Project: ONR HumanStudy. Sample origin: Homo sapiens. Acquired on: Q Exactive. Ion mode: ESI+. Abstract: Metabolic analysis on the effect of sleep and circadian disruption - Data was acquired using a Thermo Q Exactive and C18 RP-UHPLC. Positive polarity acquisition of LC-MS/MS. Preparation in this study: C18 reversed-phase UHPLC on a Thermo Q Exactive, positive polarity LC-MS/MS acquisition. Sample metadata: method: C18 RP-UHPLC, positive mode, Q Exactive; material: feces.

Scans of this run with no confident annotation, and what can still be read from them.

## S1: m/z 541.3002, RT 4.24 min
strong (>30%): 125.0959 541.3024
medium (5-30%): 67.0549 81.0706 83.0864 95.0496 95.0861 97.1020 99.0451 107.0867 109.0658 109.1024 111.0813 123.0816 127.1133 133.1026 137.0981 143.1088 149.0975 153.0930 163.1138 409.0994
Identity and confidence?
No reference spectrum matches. Formula: undetermined. Low-mass fragments fit 111.0813 C7H11O+, 97.1020 C7H13+, 95.0861 C7H11+, 95.0496 C6H7O+, 83.0864 C6H11+, 81.0706 C6H9+, 67.0549 C5H7+.

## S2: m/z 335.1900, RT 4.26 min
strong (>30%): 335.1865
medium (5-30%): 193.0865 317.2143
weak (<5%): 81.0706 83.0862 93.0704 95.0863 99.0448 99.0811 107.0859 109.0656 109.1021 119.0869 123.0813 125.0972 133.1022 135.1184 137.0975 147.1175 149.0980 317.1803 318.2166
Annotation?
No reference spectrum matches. Formula: undetermined. Precursor loses H2O to 317.1803. Low-mass fragments fit 147.1175 C11H15+, 123.0813 C8H11O+, 109.1021 C8H13+, 109.0656 C7H9O+, 107.0859 C8H11+, 99.0811 C6H11O+, 99.0448 C5H7O2+, 95.0863 C7H11+, 93.0704 C7H9+, 83.0862 C6H11+, 81.0706 C6H9+.

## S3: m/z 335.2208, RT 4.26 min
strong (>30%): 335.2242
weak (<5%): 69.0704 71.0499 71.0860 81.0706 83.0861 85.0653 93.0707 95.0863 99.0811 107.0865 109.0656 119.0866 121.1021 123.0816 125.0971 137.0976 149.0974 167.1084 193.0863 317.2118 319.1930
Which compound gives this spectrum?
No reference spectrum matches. Formula: undetermined. Precursor loses H2O to 317.2118. Low-mass fragments fit 125.0971 C8H13O+, 121.1021 C9H13+, 109.0656 C7H9O+, 99.0811 C6H11O+, 95.0863 C7H11+, 93.0707 C7H9+, 85.0653 C5H9O+, 83.0861 C6H11+, 81.0706 C6H9+, 71.0860 C5H11+, 71.0499 C4H7O+, 69.0704 C5H9+.

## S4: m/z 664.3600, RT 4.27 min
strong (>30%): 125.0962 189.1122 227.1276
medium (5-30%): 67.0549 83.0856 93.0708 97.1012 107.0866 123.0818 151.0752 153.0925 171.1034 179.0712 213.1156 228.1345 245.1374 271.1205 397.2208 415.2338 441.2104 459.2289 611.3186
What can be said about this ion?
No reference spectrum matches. Formula: undetermined. Low-mass fragments fit 97.1012 C7H13+, 93.0708 C7H9+, 83.0856 C6H11+, 67.0549 C5H7+.

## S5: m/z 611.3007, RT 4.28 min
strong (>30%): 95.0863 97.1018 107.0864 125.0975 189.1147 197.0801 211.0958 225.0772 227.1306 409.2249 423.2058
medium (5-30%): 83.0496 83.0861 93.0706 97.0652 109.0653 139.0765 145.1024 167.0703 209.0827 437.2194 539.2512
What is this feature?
Ion formula probably C29H48NaO12+. This ion alone may not settle the call.

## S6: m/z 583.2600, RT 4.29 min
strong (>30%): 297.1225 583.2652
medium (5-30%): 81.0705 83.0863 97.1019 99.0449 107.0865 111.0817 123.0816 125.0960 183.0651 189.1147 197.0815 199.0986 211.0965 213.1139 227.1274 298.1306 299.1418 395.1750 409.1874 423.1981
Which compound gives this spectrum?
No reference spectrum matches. Formula: undetermined. Low-mass fragments fit 99.0449 C5H7O2+, 97.1019 C7H13+, 83.0863 C6H11+, 81.0705 C6H9+.

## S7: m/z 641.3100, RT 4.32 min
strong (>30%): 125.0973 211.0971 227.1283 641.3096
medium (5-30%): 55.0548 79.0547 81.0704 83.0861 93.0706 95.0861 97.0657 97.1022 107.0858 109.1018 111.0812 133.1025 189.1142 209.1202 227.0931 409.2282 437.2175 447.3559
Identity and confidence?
Ion formula probably C30H50NaO13+. This ion alone may not settle the call.
Peaks: 55.0548 C4H7+; 79.0547 C6H7+; 81.0704 C6H9+; 83.0861 C6H11+; 93.0706 C7H9+; 95.0861 C7H11+; 97.0657 C6H9O+; 107.0858 C8H11+; 109.1018 C8H13+; 111.0812 C7H11O+; 211.0971 C11H15O4+; 227.1283 C12H19O4+; 437.2175 C23H33O8+; 641.3096 C30H50NaO13+ precursor

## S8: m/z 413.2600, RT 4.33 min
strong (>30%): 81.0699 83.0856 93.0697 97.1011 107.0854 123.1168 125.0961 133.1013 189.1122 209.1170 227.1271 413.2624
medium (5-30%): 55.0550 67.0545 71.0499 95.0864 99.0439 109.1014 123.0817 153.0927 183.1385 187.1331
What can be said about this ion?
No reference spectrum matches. Formula: undetermined. Low-mass fragments fit 133.1013 C10H13+, 123.1168 C9H15+, 109.1014 C8H13+, 107.0854 C8H11+, 97.1011 C7H13+, 95.0864 C7H11+, 93.0697 C7H9+, 83.0856 C6H11+, 81.0699 C6H9+, 71.0499 C4H7O+, 67.0545 C5H7+, 55.0550 C4H7+.

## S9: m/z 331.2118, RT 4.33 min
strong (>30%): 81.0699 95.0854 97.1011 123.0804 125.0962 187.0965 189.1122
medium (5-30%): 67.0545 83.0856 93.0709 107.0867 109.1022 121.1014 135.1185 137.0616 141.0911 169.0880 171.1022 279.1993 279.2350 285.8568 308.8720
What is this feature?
Ion C17H31O6+, likely [M+H]+ of C17H30O6; structure open. This scan alone may not settle the call.
Peaks: 67.0545 C5H7+; 81.0699 C6H9+; 83.0856 C6H11+; 95.0854 C7H11+; 97.1011 C7H13+; 121.1014 C9H13+; 123.0804 C8H11O+; 125.0962 C8H13O+; 141.0911 C8H13O2+; 171.1022 C9H15O3+; 187.0965 C9H15O4+; 189.1122 C9H17O4+

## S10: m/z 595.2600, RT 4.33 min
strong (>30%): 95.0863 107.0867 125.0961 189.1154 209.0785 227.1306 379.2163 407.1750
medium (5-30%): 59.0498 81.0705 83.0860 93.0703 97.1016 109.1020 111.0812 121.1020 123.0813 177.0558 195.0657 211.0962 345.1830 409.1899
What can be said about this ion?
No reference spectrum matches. Formula: undetermined. Low-mass fragments fit 123.0813 C8H11O+, 121.1020 C9H13+, 111.0812 C7H11O+, 109.1020 C8H13+, 97.1016 C7H13+, 95.0863 C7H11+, 93.0703 C7H9+, 83.0860 C6H11+, 81.0705 C6H9+, 59.0498 C3H7O+.

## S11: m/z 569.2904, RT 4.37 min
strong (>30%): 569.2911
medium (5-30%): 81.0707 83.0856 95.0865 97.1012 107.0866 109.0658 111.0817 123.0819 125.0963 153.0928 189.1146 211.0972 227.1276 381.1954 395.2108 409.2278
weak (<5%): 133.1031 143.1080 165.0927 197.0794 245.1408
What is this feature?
Ion formula probably C27H46NaO11+.
Peaks: 81.0707 C6H9+; 83.0856 C6H11+; 95.0865 C7H11+; 97.1012 C7H13+; 109.0658 C7H9O+; 125.0963 C8H13O+; 211.0972 C11H15O4+; 227.1276 C12H19O4+; 569.2911 C27H46NaO11+ precursor

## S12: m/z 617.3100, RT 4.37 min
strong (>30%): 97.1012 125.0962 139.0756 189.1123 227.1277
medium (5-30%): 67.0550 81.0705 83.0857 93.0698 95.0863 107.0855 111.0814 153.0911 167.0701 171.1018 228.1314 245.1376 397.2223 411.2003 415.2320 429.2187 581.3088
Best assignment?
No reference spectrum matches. Formula candidates: C37H45O8+ (score 0.25, explains 90%). Low-mass fragments fit 171.1018 C9H15O3+, 107.0855 C8H11+, 97.1012 C7H13+, 95.0863 C7H11+, 93.0698 C7H9+, 83.0857 C6H11+, 81.0705 C6H9+, 67.0550 C5H7+.

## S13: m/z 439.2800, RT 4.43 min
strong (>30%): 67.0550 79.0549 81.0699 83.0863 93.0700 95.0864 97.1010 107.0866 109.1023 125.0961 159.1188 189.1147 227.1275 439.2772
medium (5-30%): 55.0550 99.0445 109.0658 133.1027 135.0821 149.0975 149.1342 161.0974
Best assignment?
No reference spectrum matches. Formula: undetermined. Low-mass fragments fit 109.0658 C7H9O+, 99.0445 C5H7O2+, 97.1010 C7H13+, 95.0864 C7H11+, 93.0700 C7H9+, 83.0863 C6H11+, 81.0699 C6H9+, 79.0549 C6H7+, 67.0550 C5H7+, 55.0550 C4H7+.

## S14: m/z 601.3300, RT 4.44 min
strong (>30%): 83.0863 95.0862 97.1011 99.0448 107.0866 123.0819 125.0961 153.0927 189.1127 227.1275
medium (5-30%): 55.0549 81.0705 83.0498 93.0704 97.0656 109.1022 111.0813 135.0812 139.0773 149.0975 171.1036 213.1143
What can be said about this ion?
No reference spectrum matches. Formula: undetermined. Low-mass fragments fit 135.0812 C9H11O+, 111.0813 C7H11O+, 99.0448 C5H7O2+, 97.1011 C7H13+, 97.0656 C6H9O+, 95.0862 C7H11+, 93.0704 C7H9+, 83.0863 C6H11+, 83.0498 C5H7O+, 81.0705 C6H9+, 55.0549 C4H7+.

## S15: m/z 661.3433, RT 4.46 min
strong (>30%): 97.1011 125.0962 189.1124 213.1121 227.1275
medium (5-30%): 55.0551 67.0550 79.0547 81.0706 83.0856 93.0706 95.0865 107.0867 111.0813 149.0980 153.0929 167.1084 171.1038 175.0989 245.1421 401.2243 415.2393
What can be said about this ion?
Ion formula probably C32H53O14+.
Peaks: 55.0551 C4H7+; 67.0550 C5H7+; 79.0547 C6H7+; 81.0706 C6H9+; 83.0856 C6H11+; 93.0706 C7H9+; 95.0865 C7H11+; 97.1011 C7H13+; 111.0813 C7H11O+; 125.0962 C8H13O+; 189.1124 C9H17O4+; 213.1121 C11H17O4+; 227.1275 C12H19O4+
